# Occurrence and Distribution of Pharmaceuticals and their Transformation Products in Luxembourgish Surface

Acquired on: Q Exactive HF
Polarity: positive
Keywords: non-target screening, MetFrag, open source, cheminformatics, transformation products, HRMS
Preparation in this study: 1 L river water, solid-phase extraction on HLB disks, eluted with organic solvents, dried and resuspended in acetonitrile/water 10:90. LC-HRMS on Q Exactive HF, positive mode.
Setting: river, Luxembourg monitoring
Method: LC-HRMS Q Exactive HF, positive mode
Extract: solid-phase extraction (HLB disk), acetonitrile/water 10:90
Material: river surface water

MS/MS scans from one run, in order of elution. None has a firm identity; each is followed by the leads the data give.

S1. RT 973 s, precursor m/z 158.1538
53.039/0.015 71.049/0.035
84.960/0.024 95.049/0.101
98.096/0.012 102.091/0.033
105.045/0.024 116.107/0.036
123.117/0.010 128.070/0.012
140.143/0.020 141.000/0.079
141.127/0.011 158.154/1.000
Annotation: Tentative composition C9H20NO+.

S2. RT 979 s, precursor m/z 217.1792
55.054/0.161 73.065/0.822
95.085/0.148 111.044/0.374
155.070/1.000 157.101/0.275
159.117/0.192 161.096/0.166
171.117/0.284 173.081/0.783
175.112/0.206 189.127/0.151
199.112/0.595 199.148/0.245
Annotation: Tentative composition C12H25O3+. This spectrum alone may not be enough to confirm it.

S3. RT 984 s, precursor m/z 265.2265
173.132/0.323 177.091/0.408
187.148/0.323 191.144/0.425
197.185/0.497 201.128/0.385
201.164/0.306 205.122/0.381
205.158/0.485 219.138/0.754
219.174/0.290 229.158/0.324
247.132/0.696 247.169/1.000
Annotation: Not annotated.

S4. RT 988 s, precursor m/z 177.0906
59.049/0.045 [C3H7O+] 107.085/0.051 [C8H11+ loss of C3H2O2]
121.101/0.062 [C9H13+ loss of C2O2] 131.085/0.068 [C10H11+ loss of CH2O2]
133.101/0.035 [C10H13+ loss of CO2] 135.080/0.036 [C9H11O+ loss of C2H2O]
135.117/0.042 149.023/0.043
149.060/0.043 [C9H9O2+ loss of C2H4] 149.096/0.043 [C10H13O+ loss of CO]
149.132/0.045 159.080/0.174 [C11H11O+ loss of H2O]
159.117/0.095 177.091/1.000 [C11H13O2+ precursor]
Annotation: Composition C11H13O2+; not identified further. A better scan would help confirm this. (p = 0.98).
Ranked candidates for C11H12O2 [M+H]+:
  Cinnamyl acetate, CC(=O)OCC=Cc1ccccc1 14%
  other 86%

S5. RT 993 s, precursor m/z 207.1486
72.044/0.837 [C3H6NO+] 119.085/0.046 [C9H11+ loss of C3H8N2O]
121.101/0.036 [C9H13+ loss of C3H6N2O] 133.101/0.049 [C10H13+ loss of C2H6N2O]
147.117/0.131 [C11H15+ loss of CH4N2O] 149.096/0.063 [C10H13O+ loss of C2H6N2]
161.132/0.107 165.102/0.219 [C9H13N2O+ loss of C3H6]
165.127/0.046 [C11H17O+ loss of CH2N2] 179.143/0.034
189.091/0.036 189.127/0.112
189.164/0.035 207.149/1.000 [C12H19N2O+ precursor]
Annotation: [M+H]+ of C12H18N2O; best candidate, uncertain: Isoproturon, CC(C)c1ccc(NC(=O)N(C)C)cc1. (p = 0.65).
Ranked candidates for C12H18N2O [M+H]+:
  Isoproturon, CC(C)c1ccc(NC(=O)N(C)C)cc1 65%
  other 35%

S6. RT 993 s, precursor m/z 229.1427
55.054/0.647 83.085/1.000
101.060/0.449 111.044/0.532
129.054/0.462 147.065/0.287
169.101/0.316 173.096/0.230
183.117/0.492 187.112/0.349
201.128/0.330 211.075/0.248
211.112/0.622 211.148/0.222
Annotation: Tentative composition C12H21O4+.

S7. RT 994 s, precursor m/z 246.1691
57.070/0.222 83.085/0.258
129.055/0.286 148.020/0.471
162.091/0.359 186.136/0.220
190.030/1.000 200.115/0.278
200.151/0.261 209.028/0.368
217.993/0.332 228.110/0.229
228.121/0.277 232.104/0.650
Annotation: Low-mass fragments fit 83.085 C6H11+, 57.070 C4H9+.

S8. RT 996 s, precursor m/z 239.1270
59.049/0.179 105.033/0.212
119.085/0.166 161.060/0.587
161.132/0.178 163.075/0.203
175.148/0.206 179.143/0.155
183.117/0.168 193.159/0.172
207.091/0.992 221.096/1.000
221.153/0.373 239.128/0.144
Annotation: Composition C13H19O4+; not identified further. A better scan would help confirm this.

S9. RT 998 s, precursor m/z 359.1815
95.086/0.028 [C7H11+] 109.065/0.020 [C7H9O+]
123.080/0.020 [C8H11O+] 159.117/0.019 [C12H15+]
208.807/0.019 295.170/0.020
299.164/0.021 [C19H23O3+ loss of H5NaO2] 313.180/0.027
313.216/0.032 323.201/0.019
327.159/0.023 341.173/0.048 [C19H26NaO4+ loss of H2O]
341.210/0.068 359.182/1.000 [C19H28NaO5+ precursor]
Annotation: Tentative composition C19H28NaO5+. A better scan would help confirm this. (p = 0.79)

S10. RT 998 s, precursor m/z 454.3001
59.049/0.555 [C3H7O+] 103.075/0.196 [C5H11O2+]
115.075/0.153 [C6H11O2+] 117.091/0.043 [C6H13O2+]
131.070/1.000 [C6H11O3+]
Annotation: Tentative composition C21H44NO9+. (p = 0.64)

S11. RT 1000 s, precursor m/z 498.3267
59.049/0.444 [C3H7O+] 115.075/0.133 [C6H11O2+]
117.054/1.000 [C5H9O3+]
Annotation: Tentative composition C23H48NO10+. (p = 0.66)

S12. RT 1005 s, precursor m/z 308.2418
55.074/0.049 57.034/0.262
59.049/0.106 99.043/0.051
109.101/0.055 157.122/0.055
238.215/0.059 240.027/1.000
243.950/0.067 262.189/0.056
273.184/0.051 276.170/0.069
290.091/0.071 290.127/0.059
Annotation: Low-mass fragments fit 109.101 C8H13+, 59.049 C3H7O+, 57.034 C3H5O+.

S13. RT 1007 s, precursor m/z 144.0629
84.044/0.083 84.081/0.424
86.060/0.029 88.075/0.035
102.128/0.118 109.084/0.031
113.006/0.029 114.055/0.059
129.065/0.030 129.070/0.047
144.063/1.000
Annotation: Low-mass fragments fit 88.075 C4H10NO+.

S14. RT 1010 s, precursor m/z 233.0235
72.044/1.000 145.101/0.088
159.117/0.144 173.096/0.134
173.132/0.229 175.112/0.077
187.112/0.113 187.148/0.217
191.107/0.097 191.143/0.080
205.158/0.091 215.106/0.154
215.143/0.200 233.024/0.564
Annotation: [M+H]+ of C9H10Cl2N2O; best candidate, uncertain: Diuron, CN(C)C(=O)Nc1ccc(Cl)c(Cl)c1.

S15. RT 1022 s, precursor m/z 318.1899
55.018/0.099 [C3H3O+] 109.101/0.060 [C8H13+]
113.060/1.000 [C6H9O2+] 122.081/0.562
123.084/0.327 125.096/0.073 [C8H13O+]
254.161/0.068 258.160/0.093
272.175/0.084 272.209/0.067
283.135/0.245 286.154/0.118
300.160/0.081 300.202/0.191
Annotation: Tentative composition C15H28NO6+. This ion alone may not settle the call. (p = 0.72)
